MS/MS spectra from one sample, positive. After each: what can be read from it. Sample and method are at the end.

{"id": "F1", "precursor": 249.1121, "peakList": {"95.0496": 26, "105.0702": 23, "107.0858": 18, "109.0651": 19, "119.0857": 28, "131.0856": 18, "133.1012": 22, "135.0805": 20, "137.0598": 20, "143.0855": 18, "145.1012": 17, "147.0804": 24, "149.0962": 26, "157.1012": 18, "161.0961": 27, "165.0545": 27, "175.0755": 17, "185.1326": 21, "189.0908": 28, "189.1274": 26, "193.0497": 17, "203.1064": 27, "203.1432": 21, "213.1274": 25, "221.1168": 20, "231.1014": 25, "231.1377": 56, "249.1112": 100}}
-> The ion is C14H17O4+. Retention 362 s.
Annotated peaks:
  95.0496 = C6H7O+
  105.0702 = C8H9+
  107.0858 = C8H11+
  109.0651 = C7H9O+
  119.0857 = C9H11+
  131.0856 = C10H11+
  133.1012 = C10H13+
  135.0805 = C9H11O+
  137.0598 = C8H9O2+
  143.0855 = C11H11+
  145.1012 = C11H13+
  147.0804 = C10H11O+
  149.0962 = C10H13O+
  157.1012 = C12H13+
  161.0961 = C11H13O+
  165.0545 = C9H9O3+
  175.0755 = C11H11O2+
  189.0908 = C12H13O2+
  193.0497 = C10H9O4+
  203.1064 = C13H15O2+
  221.1168 = C13H17O3+
  231.1014 = C14H15O3+
  249.1112 = C14H17O4+ (precursor)

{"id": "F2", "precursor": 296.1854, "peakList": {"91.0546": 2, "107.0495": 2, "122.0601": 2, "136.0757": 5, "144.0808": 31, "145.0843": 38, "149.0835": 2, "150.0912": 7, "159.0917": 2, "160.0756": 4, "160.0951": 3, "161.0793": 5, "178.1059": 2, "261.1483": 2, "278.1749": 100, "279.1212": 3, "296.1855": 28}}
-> Likely formula C16H25NO4 ([M+H]+, ion C16H26NO4+). Retention 402 s.
Annotated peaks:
  136.0757 = C8H10NO+
  144.0808 = C10H10N+
  150.0912 = C9H12NO+
  160.0756 = C10H10NO+
  278.1749 = C16H24NO3+
  296.1855 = C16H26NO4+ (precursor)

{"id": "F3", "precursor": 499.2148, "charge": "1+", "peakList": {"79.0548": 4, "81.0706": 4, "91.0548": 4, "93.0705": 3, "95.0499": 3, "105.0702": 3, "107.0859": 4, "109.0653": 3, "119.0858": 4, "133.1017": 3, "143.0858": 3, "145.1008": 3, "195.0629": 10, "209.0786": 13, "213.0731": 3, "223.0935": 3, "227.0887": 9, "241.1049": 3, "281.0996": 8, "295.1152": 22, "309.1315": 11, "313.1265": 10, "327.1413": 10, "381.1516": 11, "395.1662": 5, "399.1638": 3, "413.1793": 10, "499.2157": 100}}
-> Likely formula C22H36O11 ([M+Na]+, ion C22H36NaO11+). A better scan would help confirm this. Retention 504 s.
Annotated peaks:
  79.0548 = C6H7+
  81.0706 = C6H9+
  91.0548 = C7H7+
  93.0705 = C7H9+
  95.0499 = C6H7O+
  105.0702 = C8H9+
  107.0859 = C8H11+
  109.0653 = C7H9O+
  119.0858 = C9H11+
  133.1017 = C10H13+
  143.0858 = C11H11+
  145.1008 = C11H13+
  195.0629 = C8H12NaO4+
  209.0786 = C9H14NaO4+
  213.0731 = C8H14NaO5+
  223.0935 = C10H16NaO4+
  227.0887 = C9H16NaO5+
  241.1049 = C10H18NaO5+
  281.0996 = C12H18NaO6+
  295.1152 = C13H20NaO6+
  309.1315 = C14H22NaO6+
  313.1265 = C13H22NaO7+
  327.1413 = C14H24NaO7+
  381.1516 = C17H26NaO8+
  399.1638 = C17H28NaO9+
  413.1793 = C18H30NaO9+
  499.2157 = C22H36NaO11+ (precursor)

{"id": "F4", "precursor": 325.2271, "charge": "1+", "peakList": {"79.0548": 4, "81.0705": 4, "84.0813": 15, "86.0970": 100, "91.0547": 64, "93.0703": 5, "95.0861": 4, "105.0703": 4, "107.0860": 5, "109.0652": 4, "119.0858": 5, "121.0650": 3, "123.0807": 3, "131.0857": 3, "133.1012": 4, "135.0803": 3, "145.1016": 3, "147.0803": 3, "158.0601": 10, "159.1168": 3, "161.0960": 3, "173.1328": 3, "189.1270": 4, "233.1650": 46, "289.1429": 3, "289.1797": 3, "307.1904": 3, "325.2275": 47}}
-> [M]+ of C21H29N2O, probably Denatonium, CC[N+](CC)(CC(=O)Nc1c(C)cccc1C)Cc1ccccc1. Class: Carboxylic acids and derivatives. Retention 408 s.
Annotated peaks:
  81.0705 = C6H9+
  84.0813 = C5H10N+
  86.0970 = C5H12N+
  91.0547 = C7H7+ benzyl/tropylium
  93.0703 = C7H9+ (piece *Cc1ccccc1)
  95.0861 = C7H11+
  107.0860 = C8H11+ (piece *c1c(C)cccc1C)
  109.0652 = C7H9O+
  119.0858 = C9H11+
  158.0601 = C10H8NO+
  189.1270 = C13H17O+
  233.1650 = C14H21N2O+
  325.2275 = C21H29N2O+ (precursor)
Chance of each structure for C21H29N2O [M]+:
  0.86 Denatonium, CC[N+](CC)(CC(=O)Nc1c(C)cccc1C)Cc1ccccc1
  0.14 other

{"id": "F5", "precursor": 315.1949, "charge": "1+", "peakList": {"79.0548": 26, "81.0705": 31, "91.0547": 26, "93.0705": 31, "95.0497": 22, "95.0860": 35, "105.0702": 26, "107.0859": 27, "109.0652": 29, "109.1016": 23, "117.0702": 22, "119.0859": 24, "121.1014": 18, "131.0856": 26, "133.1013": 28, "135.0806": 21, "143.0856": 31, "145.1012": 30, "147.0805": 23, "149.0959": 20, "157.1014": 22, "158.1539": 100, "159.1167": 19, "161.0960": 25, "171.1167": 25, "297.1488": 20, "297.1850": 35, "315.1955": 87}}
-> The ion is C20H27O3+. Retention 479 s.
Annotated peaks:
  79.0548 = C6H7+
  81.0705 = C6H9+
  91.0547 = C7H7+
  93.0705 = C7H9+
  95.0497 = C6H7O+
  95.0860 = C7H11+
  105.0702 = C8H9+
  107.0859 = C8H11+
  109.0652 = C7H9O+
  109.1016 = C8H13+
  117.0702 = C9H9+
  119.0859 = C9H11+
  121.1014 = C9H13+
  131.0856 = C10H11+
  133.1013 = C10H13+
  135.0806 = C9H11O+
  143.0856 = C11H11+
  145.1012 = C11H13+
  147.0805 = C10H11O+
  149.0959 = C10H13O+
  157.1014 = C12H13+
  159.1167 = C12H15+
  161.0960 = C11H13O+
  171.1167 = C13H15+
  297.1850 = C20H25O2+
  315.1955 = C20H27O3+ (precursor)

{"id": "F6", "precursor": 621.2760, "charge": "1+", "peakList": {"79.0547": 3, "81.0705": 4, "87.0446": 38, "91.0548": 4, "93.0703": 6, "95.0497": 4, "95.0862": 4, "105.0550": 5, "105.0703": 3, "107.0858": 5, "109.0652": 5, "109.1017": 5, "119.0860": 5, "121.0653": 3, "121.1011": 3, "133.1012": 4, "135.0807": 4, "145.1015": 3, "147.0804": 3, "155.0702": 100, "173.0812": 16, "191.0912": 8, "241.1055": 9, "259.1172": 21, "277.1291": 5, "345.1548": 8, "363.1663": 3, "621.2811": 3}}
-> [M+H]+ of C28H44O15; best candidate, uncertain: CC(O)CC(=O)OC(C)CC(=O)OC(C)CC(=O)OC(C)CC(=O)OC(C)CC(=O)OC(C)CC(=O)OC(C)CC(=O)O. Class: Carboxylic acids and derivatives. Retention 523 s.
Annotated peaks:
  81.0705 = C6H9+
  87.0446 = C4H7O2+
  93.0703 = C7H9+
  105.0550 = C4H9O3+
  107.0858 = C8H11+
  109.0652 = C7H9O+
  109.1017 = C8H13+
  119.0860 = C9H11+
  133.1012 = C10H13+
  155.0702 = C8H11O3+
  173.0812 = C8H13O4+
  191.0912 = C8H15O5+
  259.1172 = C12H19O6+
  277.1291 = C12H21O7+
  345.1548 = C16H25O8+
  621.2811 = C28H45O15+ (precursor)
Chance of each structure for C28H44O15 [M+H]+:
  0.62 CC(O)CC(=O)OC(C)CC(=O)OC(C)CC(=O)OC(C)CC(=O)OC(C)CC(=O)OC(C)CC(=O)OC(C)CC(=O)O
  0.38 other

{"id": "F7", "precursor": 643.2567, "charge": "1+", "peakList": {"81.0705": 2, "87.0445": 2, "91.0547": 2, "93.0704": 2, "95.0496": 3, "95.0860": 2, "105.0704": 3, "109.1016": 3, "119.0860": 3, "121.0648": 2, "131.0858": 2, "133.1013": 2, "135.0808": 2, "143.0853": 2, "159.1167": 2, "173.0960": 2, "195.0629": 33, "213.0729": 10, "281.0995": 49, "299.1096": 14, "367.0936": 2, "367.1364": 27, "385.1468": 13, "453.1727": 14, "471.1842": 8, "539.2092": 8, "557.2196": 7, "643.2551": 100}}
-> [M+Na]+ of C28H44O15, probably CC(O)CC(=O)OC(C)CC(=O)OC(C)CC(=O)OC(C)CC(=O)OC(C)CC(=O)OC(C)CC(=O)OC(C)CC(=O)O. Class: Carboxylic acids and derivatives. Retention 541 s.
Annotated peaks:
  81.0705 = C6H9+
  91.0547 = C7H7+
  93.0704 = C7H9+
  95.0496 = C6H7O+
  95.0860 = C7H11+
  105.0704 = C8H9+
  109.1016 = C8H13+
  119.0860 = C9H11+
  121.0648 = C8H9O+
  131.0858 = C10H11+
  135.0808 = C9H11O+
  173.0960 = C12H13O+
  195.0629 = C8H12NaO4+
  213.0729 = C8H14NaO5+
  281.0995 = C12H18NaO6+
  299.1096 = C12H20NaO7+
  367.1364 = C16H24NaO8+
  385.1468 = C16H26NaO9+
  453.1727 = C20H30NaO10+
  471.1842 = C20H32NaO11+
  539.2092 = C24H36NaO12+
  557.2196 = C24H38NaO13+
  643.2551 = C28H44NaO15+ (precursor)
Chance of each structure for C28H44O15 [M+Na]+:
  0.77 CC(O)CC(=O)OC(C)CC(=O)OC(C)CC(=O)OC(C)CC(=O)OC(C)CC(=O)OC(C)CC(=O)OC(C)CC(=O)O
  0.23 other

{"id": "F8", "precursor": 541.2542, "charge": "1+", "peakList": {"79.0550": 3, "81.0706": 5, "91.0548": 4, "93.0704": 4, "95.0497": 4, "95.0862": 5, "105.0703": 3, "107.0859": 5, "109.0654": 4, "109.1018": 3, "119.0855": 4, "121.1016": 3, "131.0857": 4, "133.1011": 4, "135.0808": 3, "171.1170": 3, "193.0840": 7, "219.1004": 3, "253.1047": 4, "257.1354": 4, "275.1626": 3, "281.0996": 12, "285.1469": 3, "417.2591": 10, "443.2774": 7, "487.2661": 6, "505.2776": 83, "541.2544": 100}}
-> Losses from the precursor: HCl to 505.2776. Low-mass fragments fit 133.1011 C10H13+, 131.0857 C10H11+, 119.0855 C9H11+, 107.0859 C8H11+, 95.0862 C7H11+, 93.0704 C7H9+, 91.0548 C7H7+, 81.0706 C6H9+. Retention 484 s.

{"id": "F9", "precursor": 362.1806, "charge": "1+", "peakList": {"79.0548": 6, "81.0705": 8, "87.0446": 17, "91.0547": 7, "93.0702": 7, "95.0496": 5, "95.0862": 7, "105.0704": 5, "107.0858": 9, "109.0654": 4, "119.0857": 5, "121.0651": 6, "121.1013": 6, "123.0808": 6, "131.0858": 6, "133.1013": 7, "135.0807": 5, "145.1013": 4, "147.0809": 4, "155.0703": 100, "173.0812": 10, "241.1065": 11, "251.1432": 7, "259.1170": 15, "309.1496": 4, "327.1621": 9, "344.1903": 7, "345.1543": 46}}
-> [M+NH4]+ of C16H24O8; best candidate, uncertain: CC1CC(=O)OC(C)CC(=O)OC(C)CC(=O)OC(C)CC(=O)O1. Retention 478 s.
Annotated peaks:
  79.0548 = C6H7+
  81.0705 = C6H9+
  87.0446 = C4H7O2+
  91.0547 = C7H7+
  93.0702 = C7H9+
  95.0496 = C6H7O+
  95.0862 = C7H11+
  105.0704 = C8H9+
  107.0858 = C8H11+
  109.0654 = C7H9O+
  119.0857 = C9H11+
  121.0651 = C8H9O+
  121.1013 = C9H13+
  123.0808 = C8H11O+
  131.0858 = C10H11+
  133.1013 = C10H13+
  135.0807 = C9H11O+
  145.1013 = C11H13+
  147.0809 = C10H11O+
  155.0703 = C8H11O3+
  173.0812 = C8H13O4+
  241.1065 = C12H17O5+
  345.1543 = C16H25O8+
Chance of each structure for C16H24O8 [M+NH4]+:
  0.50 CC1CC(=O)OC(C)CC(=O)OC(C)CC(=O)OC(C)CC(=O)O1
  0.50 other

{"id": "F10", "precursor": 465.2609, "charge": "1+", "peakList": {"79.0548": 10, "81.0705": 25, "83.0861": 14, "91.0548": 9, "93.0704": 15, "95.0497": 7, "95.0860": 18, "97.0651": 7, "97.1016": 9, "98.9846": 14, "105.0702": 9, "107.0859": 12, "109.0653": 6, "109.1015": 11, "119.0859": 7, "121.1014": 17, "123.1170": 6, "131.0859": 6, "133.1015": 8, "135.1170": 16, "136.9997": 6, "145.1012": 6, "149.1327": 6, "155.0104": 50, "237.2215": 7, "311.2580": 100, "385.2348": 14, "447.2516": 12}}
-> A weak lead: LPG 16:1, C22H43O9P, [M+H-H2O]+. This ion alone may not settle the call. Retention 592 s.
Annotated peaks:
  79.0548 = C6H7+
  81.0705 = C6H9+
  83.0861 = C6H11+
  91.0548 = C7H7+
  93.0704 = C7H9+
  95.0497 = C6H7O+
  95.0860 = C7H11+
  97.0651 = C6H9O+
  97.1016 = C7H13+
  98.9846 = H4O4P+
  105.0702 = C8H9+
  107.0859 = C8H11+
  109.0653 = C7H9O+
  109.1015 = C8H13+
  119.0859 = C9H11+
  121.1014 = C9H13+
  123.1170 = C9H15+
  131.0859 = C10H11+
  133.1015 = C10H13+
  135.1170 = C10H15+
  136.9997 = C3H6O4P+
  145.1012 = C11H13+
  149.1327 = C11H17+
  155.0104 = C3H8O5P+
  237.2215 = C16H29O+
  311.2580 = C19H35O3+
  385.2348 = C17H38O7P+
  447.2516 = C22H40O7P+

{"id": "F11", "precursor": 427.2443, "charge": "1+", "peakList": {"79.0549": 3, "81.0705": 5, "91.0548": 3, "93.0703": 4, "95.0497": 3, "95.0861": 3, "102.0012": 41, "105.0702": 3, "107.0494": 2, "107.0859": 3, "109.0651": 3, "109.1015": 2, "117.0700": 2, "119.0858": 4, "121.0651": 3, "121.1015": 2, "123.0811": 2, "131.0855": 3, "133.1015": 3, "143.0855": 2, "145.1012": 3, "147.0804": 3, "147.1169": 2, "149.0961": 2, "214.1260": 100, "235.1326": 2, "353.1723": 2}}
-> [2M+H]+ of C11H19NOS, probably Octhilinone, CCCCCCCCn1sccc1=O. This ion alone may not settle the call. Retention 562 s.
Annotated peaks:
  81.0705 = C6H9+
  102.0012 = C3H4NOS+
  214.1260 = C11H20NOS+

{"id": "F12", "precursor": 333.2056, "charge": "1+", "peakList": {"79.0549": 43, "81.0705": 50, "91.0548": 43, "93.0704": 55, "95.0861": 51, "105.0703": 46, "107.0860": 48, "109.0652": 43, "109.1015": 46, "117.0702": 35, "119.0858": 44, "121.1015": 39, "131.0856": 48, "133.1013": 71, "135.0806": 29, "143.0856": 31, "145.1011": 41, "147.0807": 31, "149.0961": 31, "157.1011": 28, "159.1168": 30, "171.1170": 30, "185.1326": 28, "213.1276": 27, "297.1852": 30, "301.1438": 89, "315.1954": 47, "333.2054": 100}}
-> The ion is C20H29O4+. Retention 604 s.
Annotated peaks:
  79.0549 = C6H7+
  81.0705 = C6H9+
  91.0548 = C7H7+
  93.0704 = C7H9+
  95.0861 = C7H11+
  105.0703 = C8H9+
  107.0860 = C8H11+
  109.0652 = C7H9O+
  109.1015 = C8H13+
  117.0702 = C9H9+
  119.0858 = C9H11+
  121.1015 = C9H13+
  131.0856 = C10H11+
  133.1013 = C10H13+
  135.0806 = C9H11O+
  143.0856 = C11H11+
  145.1011 = C11H13+
  147.0807 = C10H11O+
  149.0961 = C10H13O+
  157.1011 = C12H13+
  159.1168 = C12H15+
  171.1170 = C13H15+
  185.1326 = C14H17+
  213.1276 = C15H17O+
  297.1852 = C20H25O2+
  315.1954 = C20H27O3+
  333.2054 = C20H29O4+ (precursor)

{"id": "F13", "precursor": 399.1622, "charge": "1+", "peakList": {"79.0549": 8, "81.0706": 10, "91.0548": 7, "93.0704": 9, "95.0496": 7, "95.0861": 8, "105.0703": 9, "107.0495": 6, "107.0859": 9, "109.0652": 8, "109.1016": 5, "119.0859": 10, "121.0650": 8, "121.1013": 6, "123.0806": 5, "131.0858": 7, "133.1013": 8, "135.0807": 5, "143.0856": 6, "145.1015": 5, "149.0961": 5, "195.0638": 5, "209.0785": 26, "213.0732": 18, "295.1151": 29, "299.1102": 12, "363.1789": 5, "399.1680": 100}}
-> Candidate ion formulas, none certain: C17H28NaO9+, score 0.40. Low-mass fragments fit 149.0961 C10H13O+, 145.1015 C11H13+, 143.0856 C11H11+, 135.0807 C9H11O+, 133.1013 C10H13+, 131.0858 C10H11+, 123.0806 C8H11O+, 121.1013 C9H13+, 121.0650 C8H9O+, 119.0859 C9H11+, 109.1016 C8H13+, 109.0652 C7H9O+, 107.0859 C8H11+, 107.0495 C7H7O+, 105.0703 C8H9+, 95.0861 C7H11+, 95.0496 C6H7O+, 93.0704 C7H9+, 91.0548 C7H7+, 79.0549 C6H7+. Possible markers: 91.0548 (benzyl or tropylium). Retention 445 s.

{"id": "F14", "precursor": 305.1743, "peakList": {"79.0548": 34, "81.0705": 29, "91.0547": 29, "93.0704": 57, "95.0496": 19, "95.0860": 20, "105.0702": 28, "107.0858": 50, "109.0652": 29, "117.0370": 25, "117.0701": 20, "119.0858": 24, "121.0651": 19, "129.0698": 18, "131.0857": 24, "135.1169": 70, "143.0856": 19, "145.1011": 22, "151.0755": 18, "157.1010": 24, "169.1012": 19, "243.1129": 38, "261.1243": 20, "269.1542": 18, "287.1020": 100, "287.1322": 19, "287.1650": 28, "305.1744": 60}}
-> The ion is C18H25O4+. Retention 359 s.
Annotated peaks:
  79.0548 = C6H7+
  81.0705 = C6H9+
  91.0547 = C7H7+
  93.0704 = C7H9+
  95.0496 = C6H7O+
  95.0860 = C7H11+
  105.0702 = C8H9+
  107.0858 = C8H11+
  109.0652 = C7H9O+
  117.0701 = C9H9+
  119.0858 = C9H11+
  121.0651 = C8H9O+
  129.0698 = C10H9+
  131.0857 = C10H11+
  135.1169 = C10H15+
  143.0856 = C11H11+
  145.1011 = C11H13+
  151.0755 = C9H11O2+
  157.1010 = C12H13+
  169.1012 = C13H13+
  269.1542 = C18H21O2+
  287.1650 = C18H23O3+
  305.1744 = C18H25O4+ (precursor)

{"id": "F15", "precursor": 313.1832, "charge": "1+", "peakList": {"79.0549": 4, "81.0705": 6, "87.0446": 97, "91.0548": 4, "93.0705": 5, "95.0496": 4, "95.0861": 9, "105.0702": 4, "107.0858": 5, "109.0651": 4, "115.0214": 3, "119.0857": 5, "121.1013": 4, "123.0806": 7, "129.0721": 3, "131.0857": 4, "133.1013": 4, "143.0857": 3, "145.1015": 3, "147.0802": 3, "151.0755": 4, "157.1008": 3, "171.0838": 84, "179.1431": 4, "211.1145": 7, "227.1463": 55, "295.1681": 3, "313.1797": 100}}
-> Candidate ion formulas, none certain: C17H29O3S+, score 0.88. If C17H29O3S+: peaks explained: 227.1463 C13H23OS+, 211.1145 C12H19OS+, 179.1431 C12H19O+, 171.0838 C9H15OS+, 151.0755 C9H11O2+, 123.0806 C8H11O+, 119.0857 C9H11+, 107.0858 C8H11+, 105.0702 C8H9+, 95.0861 C7H11+, 93.0705 C7H9+, 91.0548 C7H7+, 87.0446 C4H7O2+, 81.0705 C6H9+, 79.0549 C6H7+. Retention 434 s.

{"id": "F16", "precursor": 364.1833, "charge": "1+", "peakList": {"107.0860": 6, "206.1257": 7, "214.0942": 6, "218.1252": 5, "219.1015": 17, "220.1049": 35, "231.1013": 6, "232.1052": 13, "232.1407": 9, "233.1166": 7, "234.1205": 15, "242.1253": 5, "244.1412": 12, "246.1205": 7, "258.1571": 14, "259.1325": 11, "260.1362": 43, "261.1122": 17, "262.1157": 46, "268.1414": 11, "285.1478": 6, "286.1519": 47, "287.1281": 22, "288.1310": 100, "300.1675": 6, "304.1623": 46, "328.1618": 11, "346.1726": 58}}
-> Best ion formula, uncertain: C20H27O6+. The selected precursor is its M+1 isotope peak. Retention 414 s.

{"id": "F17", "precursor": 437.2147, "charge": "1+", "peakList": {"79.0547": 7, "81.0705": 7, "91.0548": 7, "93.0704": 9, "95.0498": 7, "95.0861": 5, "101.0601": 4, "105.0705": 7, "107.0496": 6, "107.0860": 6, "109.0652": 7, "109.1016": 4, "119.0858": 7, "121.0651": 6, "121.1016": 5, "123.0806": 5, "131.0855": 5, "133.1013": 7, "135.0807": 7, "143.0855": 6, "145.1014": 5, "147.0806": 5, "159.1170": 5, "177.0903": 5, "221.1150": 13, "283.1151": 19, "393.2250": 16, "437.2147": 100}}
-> Losses from the precursor: CO2 to 393.2250. Low-mass fragments fit 159.1170 C12H15+, 145.1014 C11H13+, 143.0855 C11H11+, 135.0807 C9H11O+, 133.1013 C10H13+, 131.0855 C10H11+, 123.0806 C8H11O+, 121.1016 C9H13+, 121.0651 C8H9O+, 119.0858 C9H11+, 109.1016 C8H13+, 109.0652 C7H9O+, 107.0860 C8H11+, 107.0496 C7H7O+, 105.0705 C8H9+, 101.0601 C5H9O2+, 95.0861 C7H11+, 95.0498 C6H7O+, 93.0704 C7H9+, 91.0548 C7H7+, 81.0705 C6H9+, 79.0547 C6H7+. Possible markers: 91.0548 (benzyl or tropylium). Retention 385 s.

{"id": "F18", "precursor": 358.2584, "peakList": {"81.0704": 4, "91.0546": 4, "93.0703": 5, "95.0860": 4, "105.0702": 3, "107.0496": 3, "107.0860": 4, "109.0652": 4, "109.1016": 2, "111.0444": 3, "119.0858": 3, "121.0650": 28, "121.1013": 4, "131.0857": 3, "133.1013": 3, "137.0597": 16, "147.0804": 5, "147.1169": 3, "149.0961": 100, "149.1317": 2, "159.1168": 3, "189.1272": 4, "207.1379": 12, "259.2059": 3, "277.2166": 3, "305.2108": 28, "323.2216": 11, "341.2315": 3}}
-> The ion is C19H36NO5+. A better scan would help confirm this. Retention 585 s.
Annotated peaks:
  81.0704 = C6H9+
  93.0703 = C7H9+
  95.0860 = C7H11+
  121.0650 = C8H9O+
  137.0597 = C8H9O2+
  147.0804 = C10H11O+
  149.0961 = C10H13O+
  305.2108 = C19H29O3+
  323.2216 = C19H31O4+

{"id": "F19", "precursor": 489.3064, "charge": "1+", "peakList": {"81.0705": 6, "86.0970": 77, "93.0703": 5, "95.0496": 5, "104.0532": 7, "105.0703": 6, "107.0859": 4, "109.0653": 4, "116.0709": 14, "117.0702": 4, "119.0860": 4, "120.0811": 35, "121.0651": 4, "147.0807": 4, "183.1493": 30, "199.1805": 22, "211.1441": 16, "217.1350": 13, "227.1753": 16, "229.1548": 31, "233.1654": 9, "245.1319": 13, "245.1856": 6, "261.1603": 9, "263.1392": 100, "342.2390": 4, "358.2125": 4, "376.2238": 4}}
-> Best ion formula, uncertain: C26H41N4O5+. The call may need more than this one scan. Retention 348 s.
Annotated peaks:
  81.0705 = C6H9+
  86.0970 = C5H12N+
  93.0703 = C7H9+
  95.0496 = C6H7O+
  105.0703 = C8H9+
  116.0709 = C5H10NO2+
  119.0860 = C9H11+
  120.0811 = C8H10N+
  121.0651 = C8H9O+
  147.0807 = C10H11O+
  183.1493 = C10H19N2O+
  199.1805 = C11H23N2O+
  211.1441 = C11H19N2O2+
  227.1753 = C12H23N2O2+
  229.1548 = C11H21N2O3+
  233.1654 = C14H21N2O+
  245.1319 = C19H17+
  245.1856 = C12H25N2O3+
  261.1603 = C15H21N2O2+
  263.1392 = C14H19N2O3+
  358.2125 = C20H28N3O3+

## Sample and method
Source given for the study: environmental samples
MS platform: Q Exactive
Run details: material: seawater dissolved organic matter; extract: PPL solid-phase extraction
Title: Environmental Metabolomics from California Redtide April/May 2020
